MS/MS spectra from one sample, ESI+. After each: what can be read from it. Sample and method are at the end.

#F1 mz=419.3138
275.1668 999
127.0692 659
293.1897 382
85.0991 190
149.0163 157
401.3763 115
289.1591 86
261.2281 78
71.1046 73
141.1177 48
Composition C26H43O4+; not identified further. This scan alone may not settle the call. Much of the strong signal is not assigned to this ion. Retention time: 2345 s.

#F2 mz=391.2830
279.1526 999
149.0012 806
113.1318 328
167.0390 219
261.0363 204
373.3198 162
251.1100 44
C24H39O4+; most likely C24H38O4 as [M+H]+. No structure assigned. Much of the strong signal is not assigned to this ion. Retention time: 2287 s.

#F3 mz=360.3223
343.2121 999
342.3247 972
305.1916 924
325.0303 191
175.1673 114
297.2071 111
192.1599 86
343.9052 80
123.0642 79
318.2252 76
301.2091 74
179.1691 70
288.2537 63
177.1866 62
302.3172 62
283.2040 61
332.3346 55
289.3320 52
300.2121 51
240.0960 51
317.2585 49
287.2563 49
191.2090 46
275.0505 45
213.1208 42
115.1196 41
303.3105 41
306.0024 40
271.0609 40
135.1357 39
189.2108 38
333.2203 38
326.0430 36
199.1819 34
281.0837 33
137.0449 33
Best ion formula, uncertain: C22H43NNaO+. Another ion of the same compound would help confirm this. Much of the strong signal is not assigned to this ion. Retention time: 2294 s.

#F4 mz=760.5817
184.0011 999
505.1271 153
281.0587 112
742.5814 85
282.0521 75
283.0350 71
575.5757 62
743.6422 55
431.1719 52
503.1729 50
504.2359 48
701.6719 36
Composition C42H83NO8P+; not identified further. This scan alone may not settle the call. Retention time: 2285 s.

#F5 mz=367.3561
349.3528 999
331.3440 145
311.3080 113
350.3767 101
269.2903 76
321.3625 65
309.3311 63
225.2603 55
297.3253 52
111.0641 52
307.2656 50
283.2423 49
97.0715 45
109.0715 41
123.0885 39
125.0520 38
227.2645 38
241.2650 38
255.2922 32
Best ion formula, uncertain: C24H47O2+. Much of the strong signal is not assigned to this ion. Retention time: 2309 s.

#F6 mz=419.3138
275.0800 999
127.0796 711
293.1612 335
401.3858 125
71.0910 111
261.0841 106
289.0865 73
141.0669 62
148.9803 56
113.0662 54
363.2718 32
Composition C26H43O4+; not identified further. This scan alone may not settle the call. Much of the strong signal is not assigned to this ion. Retention time: 2279 s.

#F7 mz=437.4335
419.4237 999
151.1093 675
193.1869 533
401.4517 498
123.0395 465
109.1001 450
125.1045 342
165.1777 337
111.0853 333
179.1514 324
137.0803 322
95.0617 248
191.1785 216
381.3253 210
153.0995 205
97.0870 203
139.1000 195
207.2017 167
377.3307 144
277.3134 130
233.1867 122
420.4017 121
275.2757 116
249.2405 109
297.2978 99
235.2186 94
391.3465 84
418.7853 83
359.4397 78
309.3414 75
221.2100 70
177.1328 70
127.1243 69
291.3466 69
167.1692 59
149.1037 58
Best ion formula, uncertain: C29H57O2+. Much of the strong signal is not assigned to this ion. Retention time: 2313 s.

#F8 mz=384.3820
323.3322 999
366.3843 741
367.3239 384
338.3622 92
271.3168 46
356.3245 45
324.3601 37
Best ion formula, uncertain: C24H50NO2+. This scan alone may not settle the call. Retention time: 2359 s.

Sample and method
Source: Homo sapiens
Acquired on: LTQ Orbitrap Velos
Study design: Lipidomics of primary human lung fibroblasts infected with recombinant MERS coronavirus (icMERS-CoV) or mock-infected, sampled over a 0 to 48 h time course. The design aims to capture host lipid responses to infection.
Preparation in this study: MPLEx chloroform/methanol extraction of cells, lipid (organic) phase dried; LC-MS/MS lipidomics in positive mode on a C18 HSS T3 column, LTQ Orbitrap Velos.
Treatment: mock infection (control)
Method: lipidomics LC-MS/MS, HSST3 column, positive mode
Time: 24 h
Material: primary lung fibroblasts
Project: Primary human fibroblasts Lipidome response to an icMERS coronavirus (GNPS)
